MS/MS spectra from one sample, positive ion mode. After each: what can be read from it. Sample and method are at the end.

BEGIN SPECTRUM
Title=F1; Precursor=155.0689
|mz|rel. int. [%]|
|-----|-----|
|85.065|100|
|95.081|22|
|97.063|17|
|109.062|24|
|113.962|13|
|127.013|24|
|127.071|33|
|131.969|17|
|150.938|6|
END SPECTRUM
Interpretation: Composition C8H11O3+; not identified further. This scan alone may not settle the call. tR 2.6 min.

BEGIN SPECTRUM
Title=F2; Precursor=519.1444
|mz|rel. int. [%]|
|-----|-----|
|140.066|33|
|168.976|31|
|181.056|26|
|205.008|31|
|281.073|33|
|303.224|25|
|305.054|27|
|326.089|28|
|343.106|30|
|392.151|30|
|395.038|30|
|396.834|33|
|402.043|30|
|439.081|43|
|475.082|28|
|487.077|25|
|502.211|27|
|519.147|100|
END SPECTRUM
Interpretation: Tentative composition C23H28NaO12+. Another ion of the same compound would help confirm this. tR 3.0 min.

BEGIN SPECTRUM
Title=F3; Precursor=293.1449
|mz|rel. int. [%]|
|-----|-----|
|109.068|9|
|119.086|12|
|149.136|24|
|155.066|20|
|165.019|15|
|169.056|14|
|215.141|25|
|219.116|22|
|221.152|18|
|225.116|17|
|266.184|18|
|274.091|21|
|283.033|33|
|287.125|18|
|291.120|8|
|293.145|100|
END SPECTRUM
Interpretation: Tentative composition C13H22N2NaO4+. Another ion of the same compound would help confirm this. tR 3.2 min.

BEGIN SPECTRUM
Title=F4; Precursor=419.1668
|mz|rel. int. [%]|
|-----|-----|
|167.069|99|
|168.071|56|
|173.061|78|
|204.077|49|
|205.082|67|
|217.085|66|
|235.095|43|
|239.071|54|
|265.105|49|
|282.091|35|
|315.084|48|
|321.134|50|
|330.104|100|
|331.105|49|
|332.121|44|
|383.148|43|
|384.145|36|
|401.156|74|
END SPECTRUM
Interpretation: Tentative composition C22H27O8+. tR 3.7 min.

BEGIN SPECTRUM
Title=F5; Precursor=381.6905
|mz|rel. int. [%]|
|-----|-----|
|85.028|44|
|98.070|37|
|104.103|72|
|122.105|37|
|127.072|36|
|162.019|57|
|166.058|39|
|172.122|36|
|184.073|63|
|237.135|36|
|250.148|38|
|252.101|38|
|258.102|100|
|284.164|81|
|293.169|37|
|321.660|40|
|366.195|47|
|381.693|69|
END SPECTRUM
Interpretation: Unknown. tR 4.1 min.

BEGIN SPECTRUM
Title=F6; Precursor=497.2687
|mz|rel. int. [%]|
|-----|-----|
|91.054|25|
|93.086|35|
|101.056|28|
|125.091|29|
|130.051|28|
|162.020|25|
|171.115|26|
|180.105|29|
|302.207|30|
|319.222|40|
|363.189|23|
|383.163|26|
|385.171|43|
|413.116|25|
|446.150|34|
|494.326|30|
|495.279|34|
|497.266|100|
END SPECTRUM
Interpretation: Tentatively LTD4, CCCCCC=CCC=CC=CC=CC(SCC(N)C(=O)NCC(=O)O)C(O)CCCC(=O)O or a related isomer (C25H40N2O6S, [M+H]+). This scan alone may not settle the call. tR 4.4 min.
Annotated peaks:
  91.054 C7H7+
  130.051 C5H8NO3+
  180.105 C7H18NO2S+
  383.163 C18H27N2O5S+
  497.266 precursor
Chance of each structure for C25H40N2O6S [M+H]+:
  LTD4, CCCCCC=CCC=CC=CC=CC(SCC(N)C(=O)NCC(=O)O)C(O)CCCC(=O)O 0.54
  not listed 0.46

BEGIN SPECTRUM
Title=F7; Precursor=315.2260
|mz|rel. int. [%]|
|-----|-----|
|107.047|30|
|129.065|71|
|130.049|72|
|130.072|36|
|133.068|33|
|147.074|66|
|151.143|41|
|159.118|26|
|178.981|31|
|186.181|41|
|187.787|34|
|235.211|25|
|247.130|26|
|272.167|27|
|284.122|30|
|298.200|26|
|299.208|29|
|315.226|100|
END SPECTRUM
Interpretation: Tentative composition C16H31N2O4+. Some main peaks are unassigned, so the spectrum may be mixed. tR 4.5 min.

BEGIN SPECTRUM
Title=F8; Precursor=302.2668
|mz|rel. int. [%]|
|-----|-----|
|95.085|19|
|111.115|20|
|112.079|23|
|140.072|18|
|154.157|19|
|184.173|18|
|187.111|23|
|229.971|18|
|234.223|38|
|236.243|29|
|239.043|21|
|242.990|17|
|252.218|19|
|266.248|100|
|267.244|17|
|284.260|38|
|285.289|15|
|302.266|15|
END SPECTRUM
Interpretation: Tentative composition C17H36NO3+. This scan alone may not settle the call. Some main peaks are unassigned, so the spectrum may be mixed. tR 4.7 min.

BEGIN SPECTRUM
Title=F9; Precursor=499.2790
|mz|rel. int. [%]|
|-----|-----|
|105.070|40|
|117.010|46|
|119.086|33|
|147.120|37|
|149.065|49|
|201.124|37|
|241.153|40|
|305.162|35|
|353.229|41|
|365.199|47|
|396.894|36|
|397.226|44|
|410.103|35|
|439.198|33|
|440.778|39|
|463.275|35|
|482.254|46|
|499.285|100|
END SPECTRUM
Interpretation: Ranked ion formulas (unconfirmed): C24H43N4O3S2+, score 0.08. Losses from the precursor: NH3 to 482.254. Low-mass fragments fit 119.086 C9H11+, 105.070 C8H9+. tR 4.9 min.

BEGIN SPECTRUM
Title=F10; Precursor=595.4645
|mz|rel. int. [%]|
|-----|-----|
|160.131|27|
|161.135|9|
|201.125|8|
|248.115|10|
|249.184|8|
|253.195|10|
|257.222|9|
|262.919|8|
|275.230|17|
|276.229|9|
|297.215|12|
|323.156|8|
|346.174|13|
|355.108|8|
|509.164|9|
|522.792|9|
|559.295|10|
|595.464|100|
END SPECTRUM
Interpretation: No confident match or formula. tR 5.7 min.

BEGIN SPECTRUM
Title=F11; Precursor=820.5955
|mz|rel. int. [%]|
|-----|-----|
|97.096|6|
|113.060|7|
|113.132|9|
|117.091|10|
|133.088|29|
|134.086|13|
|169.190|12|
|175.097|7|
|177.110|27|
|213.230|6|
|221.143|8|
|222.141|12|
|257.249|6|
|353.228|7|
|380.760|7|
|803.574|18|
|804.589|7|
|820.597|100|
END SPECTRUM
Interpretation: Tentative composition C40H86NO15+. The call may need more than this one scan. tR 6.7 min.

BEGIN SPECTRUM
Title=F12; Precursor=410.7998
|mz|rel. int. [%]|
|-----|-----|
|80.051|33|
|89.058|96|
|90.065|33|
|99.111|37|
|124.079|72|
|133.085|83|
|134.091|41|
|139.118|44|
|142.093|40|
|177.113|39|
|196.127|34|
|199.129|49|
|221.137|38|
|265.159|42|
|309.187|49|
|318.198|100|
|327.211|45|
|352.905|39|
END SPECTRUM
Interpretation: Unassigned. tR 6.8 min.

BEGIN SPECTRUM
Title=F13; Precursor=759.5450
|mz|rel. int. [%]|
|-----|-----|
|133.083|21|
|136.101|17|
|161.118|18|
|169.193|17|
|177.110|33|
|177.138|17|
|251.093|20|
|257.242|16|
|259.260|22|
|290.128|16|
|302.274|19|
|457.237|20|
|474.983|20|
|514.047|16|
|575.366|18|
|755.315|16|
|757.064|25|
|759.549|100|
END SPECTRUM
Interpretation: Tentative composition C38H79O14+. Another ion of the same compound would help confirm this. Some main peaks are unassigned, so the spectrum may be mixed. tR 6.8 min.

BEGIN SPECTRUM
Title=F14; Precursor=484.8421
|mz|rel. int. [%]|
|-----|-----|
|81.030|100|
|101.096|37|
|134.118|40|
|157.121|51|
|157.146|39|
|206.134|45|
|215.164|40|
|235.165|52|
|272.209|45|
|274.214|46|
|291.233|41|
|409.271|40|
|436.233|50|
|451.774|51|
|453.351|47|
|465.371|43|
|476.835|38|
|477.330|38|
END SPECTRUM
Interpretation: Low-mass fragments fit 134.118 C6H16NO2+. tR 7.8 min.

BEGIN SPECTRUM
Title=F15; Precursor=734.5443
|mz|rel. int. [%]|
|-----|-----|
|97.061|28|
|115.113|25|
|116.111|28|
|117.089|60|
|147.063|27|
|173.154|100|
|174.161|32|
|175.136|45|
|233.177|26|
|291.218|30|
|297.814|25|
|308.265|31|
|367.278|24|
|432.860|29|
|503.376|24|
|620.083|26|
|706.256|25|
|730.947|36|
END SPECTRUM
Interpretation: Low-mass fragments fit 174.161 C8H20N3O+, 115.113 C7H15O+. tR 8.4 min.

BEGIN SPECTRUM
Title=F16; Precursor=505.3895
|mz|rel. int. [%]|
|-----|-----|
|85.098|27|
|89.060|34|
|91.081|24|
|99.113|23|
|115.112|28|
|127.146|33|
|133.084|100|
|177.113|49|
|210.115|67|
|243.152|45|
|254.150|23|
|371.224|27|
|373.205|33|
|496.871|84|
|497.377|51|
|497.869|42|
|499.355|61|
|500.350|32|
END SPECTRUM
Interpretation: Low-mass fragments fit 89.060 C4H9O2+. Possible markers: 89.060 (polyethylene glycol unit). tR 8.7 min.

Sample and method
Organism or sample type: Homo sapiens
Instrument: maXis
Sample: material: skin swab, Armpit; treatment: personal products resumed; clinical group: healthy; time: week 8.5; method: C18 positive ESI, maXis Q-TOF
Title: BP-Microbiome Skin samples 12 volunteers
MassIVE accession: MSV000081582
